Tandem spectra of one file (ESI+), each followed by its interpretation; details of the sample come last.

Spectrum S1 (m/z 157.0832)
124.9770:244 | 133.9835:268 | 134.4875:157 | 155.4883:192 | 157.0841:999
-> Reads as inorganic or metal-containing ion. This scan alone may not settle the call. Estimated probability 0.77. Retention time: 352 s.

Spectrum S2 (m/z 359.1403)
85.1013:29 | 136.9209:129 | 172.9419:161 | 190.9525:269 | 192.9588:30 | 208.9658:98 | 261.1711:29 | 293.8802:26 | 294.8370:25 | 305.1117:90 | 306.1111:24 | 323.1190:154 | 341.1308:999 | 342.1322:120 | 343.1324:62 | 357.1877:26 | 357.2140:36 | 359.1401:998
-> Losses from the precursor: H2O to 341.1308, 2 H2O to 323.1190. Tentative formulas, best first: C13H29O7P2+ (67% of fragment height). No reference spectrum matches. Retention time: 325 s.

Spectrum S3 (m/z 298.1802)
102.0933:120 "C5H12NO+ (loss of C14H12O)" | 110.0616:856 "C6H8NO+ (loss of C13H16O)" | 161.1321:999 "C12H17+ (loss of C7H7NO2)" | 195.9093:132 | 213.8789:128 | 236.0489:87 | 237.2216:106 | 245.1091:135 | 248.9380:80 | 251.8674:111 | 251.9168:80 | 252.9041:82 | 267.9106:72 | 279.2371:112 | 280.9242:114 | 281.9178:75 | 296.2228:77 | 298.1821:932 "C19H24NO2+ (precursor)"
-> Likely ibuprofen piconol, CC(C)Cc1ccc(C(C)C(=O)OCc2ccccn2)cc1 (C19H23NO2, [M+H]+). Likely class: Prenol lipids. Estimated probability 0.71. Retention time: 357 s.
Ranked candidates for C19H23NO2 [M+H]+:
  ibuprofen piconol, CC(C)Cc1ccc(C(C)C(=O)OCc2ccccn2)cc1, p=0.71
  something else, p=0.29

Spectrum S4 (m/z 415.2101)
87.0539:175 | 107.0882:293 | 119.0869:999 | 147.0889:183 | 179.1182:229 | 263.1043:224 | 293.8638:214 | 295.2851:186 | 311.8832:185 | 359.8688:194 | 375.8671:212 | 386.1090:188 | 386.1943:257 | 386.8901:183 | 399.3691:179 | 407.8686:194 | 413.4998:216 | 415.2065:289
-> Ion formula probably C24H31O6+. This scan alone may not settle the call. Some main peaks are unassigned, so the spectrum may be mixed. Retention time: 313 s.

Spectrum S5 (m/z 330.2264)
84.0444:72 "C4H6NO+" | 95.0870:35 | 102.0565:122 "C4H8NO2+" | 102.0840:29 | 103.0572:27 | 130.0488:510 "C5H8NO3+" | 131.0553:70 | 148.0605:999 "C5H10NO4+ (loss of C12H22O)" | 149.0654:63 | 174.0917:28 | 183.1721:102 | 225.8989:30 | 252.9298:35 | 266.8435:27 | 274.8924:37 | 295.9201:31 | 312.2241:66 | 330.2262:413 "C17H32NO5+ (precursor)"
-> [M+H]+ of C17H31NO5; a weak lead is glutamate dodecanoic acid, CCCCCCCCCCCC(=O)NC(CCC(=O)O)C(=O)O or something close to it. Likely class: Carboxylic acids and derivatives. This scan alone may not settle the call. Estimated probability 0.69. Retention time: 313 s.
Ranked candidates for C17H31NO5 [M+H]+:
  glutamate dodecanoic acid, CCCCCCCCCCCC(=O)NC(CCC(=O)O)C(=O)O, p=0.42
  something else, p=0.58

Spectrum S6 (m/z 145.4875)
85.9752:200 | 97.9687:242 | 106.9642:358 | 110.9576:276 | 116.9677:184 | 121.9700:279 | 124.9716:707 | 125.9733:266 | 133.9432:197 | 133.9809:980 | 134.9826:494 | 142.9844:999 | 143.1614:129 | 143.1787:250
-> Reads as inorganic or metal-containing ion. Estimated probability 0.80. Retention time: 309 s.

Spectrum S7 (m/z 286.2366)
104.0697:729 "C4H10NO2+ (loss of C12H22O)" | 105.0716:118 | 105.1038:63 | 107.8990:36 | 109.1089:41 | 136.9296:77 | 156.0145:57 | 222.1243:80 | 222.9755:46 | 240.2326:56 "C15H30NO+ (loss of CH2O2)" | 248.9428:41 | 249.1207:44 | 250.0235:35 | 268.2227:95 | 269.2256:44 | 270.2373:71 | 273.9192:107 | 286.2386:999 "C16H32NO3+ (precursor)"
-> Ion formula probably C16H32NO3+. This scan alone may not settle the call. Estimated probability 0.86. Retention time: 347 s.
Ranked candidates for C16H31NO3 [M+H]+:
  3-[dodecanoyl(methyl)amino]propanoic acid, CCCCCCCCCCCC(=O)N(C)CCC(=O)O, p=0.13
  3-(dodecanoylamino)-2-methylpropanoic acid, CCCCCCCCCCCC(=O)NCC(C)C(=O)O, p=0.08
  something else, p=0.79

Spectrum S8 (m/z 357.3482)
90.9774:50 | 148.1069:50 | 231.8893:55 | 235.8986:70 | 243.8557:47 | 263.0869:59 | 295.1652:43 | 296.2956:999 "C19H38NO+ (loss of C2H7NO)" | 297.2993:118 | 318.0121:41 | 330.8913:48 | 332.2312:46 | 338.8802:56 | 340.8715:55 | 355.1531:90 | 355.1937:45 | 355.2838:69 | 357.3455:701 "C21H45N2O2+ (precursor)"
-> [M+H]+ of C21H44N2O2; a weak lead is 3-(hexadecanoylamino)-N,N-dimethylpropan-1-amine oxide, CCCCCCCCCCCCCCCC(=O)NCCC[N+](C)(C)[O-] or something close to it. This scan alone may not settle the call. Estimated probability 0.54. Retention time: 353 s.
Ranked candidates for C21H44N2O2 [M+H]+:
  3-(hexadecanoylamino)-N,N-dimethylpropan-1-amine oxide, CCCCCCCCCCCCCCCC(=O)NCCC[N+](C)(C)[O-], p=0.54
  something else, p=0.46

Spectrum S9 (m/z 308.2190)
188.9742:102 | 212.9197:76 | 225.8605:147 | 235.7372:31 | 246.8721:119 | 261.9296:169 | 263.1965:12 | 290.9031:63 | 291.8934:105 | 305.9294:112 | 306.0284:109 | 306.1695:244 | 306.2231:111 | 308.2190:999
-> Ion formula probably C16H31NNaO3+. This ion alone may not settle the call. Retention time: 348 s.

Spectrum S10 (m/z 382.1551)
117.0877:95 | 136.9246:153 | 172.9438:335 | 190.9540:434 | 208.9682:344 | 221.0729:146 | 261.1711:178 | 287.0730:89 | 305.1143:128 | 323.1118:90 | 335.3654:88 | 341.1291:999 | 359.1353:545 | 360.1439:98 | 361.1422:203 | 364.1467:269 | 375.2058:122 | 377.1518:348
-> Ion formula probably C24H20N3O2+. Some main peaks are unassigned, so the spectrum may be mixed. Retention time: 325 s.

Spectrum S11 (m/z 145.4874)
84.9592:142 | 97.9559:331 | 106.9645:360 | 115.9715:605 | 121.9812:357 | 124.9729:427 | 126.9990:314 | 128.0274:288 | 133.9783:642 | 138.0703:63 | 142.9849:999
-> Reads as inorganic or metal-containing ion. Estimated probability 0.80. Retention time: 336 s.

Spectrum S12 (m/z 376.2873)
95.0861:33 | 102.0913:159 "C5H12NO+" | 189.1170:38 | 212.2016:568 "C13H26NO+ (loss of C8H13NaO2)" | 213.2068:84 | 214.2092:39 | 240.2322:999 "C15H30NO+ (loss of C6H9NaO2)" | 240.2715:35 | 241.2346:105 | 280.0997:32 | 283.9657:33 | 301.1597:37 | 318.8728:33 | 331.3087:32 | 359.3244:36 | 366.8895:40 | 368.8377:39 | 376.2922:95
-> Ion formula probably C21H39NNaO3+. This ion alone may not settle the call. Estimated probability 0.62. Retention time: 317 s.

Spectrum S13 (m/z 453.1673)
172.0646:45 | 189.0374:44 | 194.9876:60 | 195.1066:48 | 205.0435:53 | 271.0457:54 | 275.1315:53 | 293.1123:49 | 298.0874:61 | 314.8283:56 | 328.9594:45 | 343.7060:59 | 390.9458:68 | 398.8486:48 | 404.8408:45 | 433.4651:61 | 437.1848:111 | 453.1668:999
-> Ion formula probably C24H30KO6+. This ion alone may not settle the call. Retention time: 312 s.

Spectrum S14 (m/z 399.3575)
112.9933:10 | 256.8885:14 | 295.3199:12 | 296.2944:999 "C19H38NO+ (loss of C4H9NO2)" | 297.2983:225 | 298.3016:38 | 310.9091:10 | 377.8976:13 | 379.0180:10 | 388.0342:11 | 399.3595:136 "C23H47N2O3+ (precursor)"
-> Likely pendecamaine, CCCCCCCCCCCCCCCC(=O)NCCC[N+](C)(C)CC(=O)[O-] or a close isomer (C23H46N2O3, [M+H]+). Likely class: Carboxylic acids and derivatives. Estimated probability 0.80. Retention time: 349 s.
Ranked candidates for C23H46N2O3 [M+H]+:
  pendecamaine, CCCCCCCCCCCCCCCC(=O)NCCC[N+](C)(C)CC(=O)[O-], p=0.80
  something else, p=0.20

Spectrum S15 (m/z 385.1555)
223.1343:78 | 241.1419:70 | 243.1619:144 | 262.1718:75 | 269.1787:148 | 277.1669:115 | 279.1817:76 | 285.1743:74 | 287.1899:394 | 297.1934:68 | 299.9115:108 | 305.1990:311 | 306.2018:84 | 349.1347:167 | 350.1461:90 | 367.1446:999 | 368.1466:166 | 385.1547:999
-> Losses from the precursor: H2O to 367.1446, 2 H2O to 349.1347, SO3 to 305.1990. Formula: undetermined. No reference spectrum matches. Retention time: 349 s.

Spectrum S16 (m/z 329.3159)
129.0545:12 | 133.0809:10 | 181.1205:11 | 183.1118:12 | 212.1897:11 | 225.0145:15 | 242.8725:14 | 251.1497:13 | 268.2633:999 "C17H34NO+ (loss of C2H7NO)" | 269.2672:154 | 270.2320:11 | 270.2690:15 | 276.9006:12 | 290.8767:13 | 290.9612:11 | 327.3441:12 | 329.3149:597 "C19H41N2O2+ (precursor)"
-> Likely N,N-dimethyl-3-(tetradecanoylamino)propan-1-amine oxide, CCCCCCCCCCCCCC(=O)NCCC[N+](C)(C)[O-] or a close isomer (C19H40N2O2, [M+H]+). Likely class: Fatty Acyls. Estimated probability 0.80. Retention time: 317 s.
Ranked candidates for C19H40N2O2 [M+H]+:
  N,N-dimethyl-3-(tetradecanoylamino)propan-1-amine oxide, CCCCCCCCCCCCCC(=O)NCCC[N+](C)(C)[O-], p=0.80
  something else, p=0.20

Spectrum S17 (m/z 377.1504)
172.9472:70 | 190.9532:55 | 192.9434:58 | 243.1580:65 | 261.1734:75 | 269.2679:45 | 277.1544:41 | 305.1085:124 "C22H13N2+ (loss of H8O4)" | 306.1216:41 | 323.1220:101 "C22H15N2O+ (loss of 3 H2O)" | 326.8669:45 | 326.9063:42 | 341.1300:999 "C22H17N2O2+ (loss of 2 H2O)" | 342.1346:167 | 359.1414:904 "C22H19N2O3+ (loss of H2O)" | 360.1445:204 | 361.1454:81 | 377.1527:576 "C22H21N2O4+ (precursor)"
-> Ion formula probably C22H21N2O4+. This scan alone may not settle the call. Estimated probability 0.73. Retention time: 325 s.
Ranked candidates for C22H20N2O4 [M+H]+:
  2,5-bis(4-methylanilino)terephthalic acid, Cc1ccc(Nc2cc(C(=O)O)c(Nc3ccc(C)cc3)cc2C(=O)O)cc1, p=0.24
  2,5-bis(2-methylanilino)terephthalic acid, Cc1ccccc1Nc1cc(C(=O)O)c(Nc2ccccc2C)cc1C(=O)O, p=0.06
  something else, p=0.70

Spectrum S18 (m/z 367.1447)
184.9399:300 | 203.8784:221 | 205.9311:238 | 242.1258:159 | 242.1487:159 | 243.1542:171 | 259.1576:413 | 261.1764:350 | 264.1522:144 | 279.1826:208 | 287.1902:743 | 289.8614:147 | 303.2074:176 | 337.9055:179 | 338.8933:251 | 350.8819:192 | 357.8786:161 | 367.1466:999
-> Losses from the precursor: SO3 to 287.1902. Formula: undetermined. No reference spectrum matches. Retention time: 351 s.

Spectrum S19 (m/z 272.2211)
90.0556:999 "C3H8NO2+ (loss of C12H22O)" | 107.0109:52 | 136.9239:41 | 139.1105:58 "C9H15O+ (loss of C6H15NO2)" | 183.1728:77 "C12H23O+ (loss of C3H7NO2)" | 183.1955:50 | 194.9075:61 | 195.9081:47 | 212.9100:44 | 221.0096:35 | 235.2425:68 | 237.1173:31 | 240.2191:43 | 241.2424:47 | 254.2054:44 | 257.9382:68 | 262.9103:55 | 272.2221:597 "C15H30NO3+ (precursor)"
-> Likely formula C15H29NO3 ([M+H]+, ion C15H30NO3+). Likely class: Carboxylic acids and derivatives. This scan alone may not settle the call. Estimated probability 0.86. Retention time: 345 s.
Ranked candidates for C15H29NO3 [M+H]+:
  2-(dodecanoylamino)propanoic acid, CCCCCCCCCCCC(=O)NC(C)C(=O)O, p=0.10
  N-Dodecanoyl-N-methylglycine, CCCCCCCCCCCC(=O)N(C)CC(=O)O, p=0.07
  something else, p=0.83

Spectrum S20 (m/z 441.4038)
322.3097:826 "C21H40NO+ (loss of C5H13NO2)" | 323.3134:182 | 324.3193:38 | 441.4038:999 "C26H53N2O3+ (precursor)"
-> [M]+ of C26H53N2O3; a weak lead is CCCCCCCCC=CCCCCCCCC(=O)NCCC[N+](C)(C)CC(O)CO or something close to it. Likely class: Fatty Acyls. Estimated probability 0.53. Retention time: 346 s.
Ranked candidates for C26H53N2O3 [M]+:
  CCCCCCCCC=CCCCCCCCC(=O)NCCC[N+](C)(C)CC(O)CO, p=0.53
  something else, p=0.47

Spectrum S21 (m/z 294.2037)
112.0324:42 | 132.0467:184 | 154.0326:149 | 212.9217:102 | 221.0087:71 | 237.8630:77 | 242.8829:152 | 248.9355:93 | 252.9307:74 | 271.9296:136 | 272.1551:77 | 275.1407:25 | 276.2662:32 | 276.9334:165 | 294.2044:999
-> Composition C15H29NNaO3+; not identified further. This ion alone may not settle the call. Retention time: 345 s.

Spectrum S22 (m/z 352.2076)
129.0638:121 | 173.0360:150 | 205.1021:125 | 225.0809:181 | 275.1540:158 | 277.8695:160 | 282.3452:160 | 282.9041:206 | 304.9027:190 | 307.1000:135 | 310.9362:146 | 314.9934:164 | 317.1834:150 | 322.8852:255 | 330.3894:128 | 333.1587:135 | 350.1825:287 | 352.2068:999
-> Ion formula probably C17H31NNaO5+. This ion alone may not settle the call. Some main peaks are unassigned, so the spectrum may be mixed. Retention time: 315 s.

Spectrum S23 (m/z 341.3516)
98.1045:36 | 102.0577:45 | 119.0919:38 | 213.0630:35 | 225.9047:37 | 253.8310:33 | 257.0659:45 | 263.1513:27 | 271.9393:39 | 296.2946:573 "C19H38NO+ (loss of C2H7N)" | 297.2993:60 | 298.2931:32 | 300.8976:63 | 312.9134:35 | 319.1781:46 | 325.2356:41 | 339.2885:50 | 341.3535:999 "C21H45N2O+ (precursor)"
-> Likely formula C21H44N2O ([M+H]+, ion C21H45N2O+). Likely class: Fatty Acyls. This scan alone may not settle the call. Estimated probability 0.88. Retention time: 357 s.
Ranked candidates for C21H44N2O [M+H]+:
  N-[3-(dimethylamino)propyl]hexadecanamide, CCCCCCCCCCCCCCCC(=O)NCCCN(C)C, p=0.36
  N-[2-(dimethylamino)ethyl]heptadecanamide, CCCCCCCCCCCCCCCCC(=O)NCCN(C)C, p=0.04
  something else, p=0.60

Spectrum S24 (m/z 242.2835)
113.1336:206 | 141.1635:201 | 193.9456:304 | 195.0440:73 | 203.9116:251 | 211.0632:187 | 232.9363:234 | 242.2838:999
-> Ion formula probably C16H36N+. Retention time: 357 s.

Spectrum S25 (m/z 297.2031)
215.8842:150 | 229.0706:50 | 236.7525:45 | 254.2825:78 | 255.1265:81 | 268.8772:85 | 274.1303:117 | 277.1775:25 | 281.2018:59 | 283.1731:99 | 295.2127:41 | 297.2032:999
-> Composition C15H30NaO4+; not identified further. This ion alone may not settle the call. Retention time: 349 s.

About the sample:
Species: Homo sapiens
MS platform: maXis
Clinical group: healthy
Material: facial skin swab
Method: C18 reverse phase, ESI positive, maXis
Extract: ethanol-water 1:1
Study: Shiseido skin samples
MassIVE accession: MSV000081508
